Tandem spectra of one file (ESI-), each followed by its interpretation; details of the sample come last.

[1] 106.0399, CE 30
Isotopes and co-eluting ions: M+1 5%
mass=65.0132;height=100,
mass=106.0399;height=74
Likely formula C5H5N3 ([M-H]-, ion C5H4N3-). A better scan would help confirm this. Eluted at 63 s.

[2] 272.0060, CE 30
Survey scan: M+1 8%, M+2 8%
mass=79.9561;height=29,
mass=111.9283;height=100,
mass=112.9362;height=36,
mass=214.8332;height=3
Best ion formula, uncertain: C10H10NO4S2-. Eluted at 63 s.

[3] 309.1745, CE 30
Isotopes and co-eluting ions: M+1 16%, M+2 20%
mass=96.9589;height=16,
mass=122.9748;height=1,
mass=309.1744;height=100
Fragment formulas: 122.9748 C2H3O4S-, 96.9589 HO4S-. [M-H]- of C14H30O5S; probably C12-ae1s (tentative), CCCCCCCCCCCCOCCOS(=O)(=O)O or a near isomer. Eluted at 63 s.
Structure candidates for C14H30O5S [M-H]-, most likely first: C12-ae1s (tentative), CCCCCCCCCCCCOCCOS(=O)(=O)O (81%); other (19%)

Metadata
Sample origin: Arabidopsis thaliana
MS platform: Thermo Q Exactive HF hybrid Orbitrap
Material: plant tissue
Method: HILIC amide, negative mode
Study: Arabidopsis Nit1 knockout metabolomics
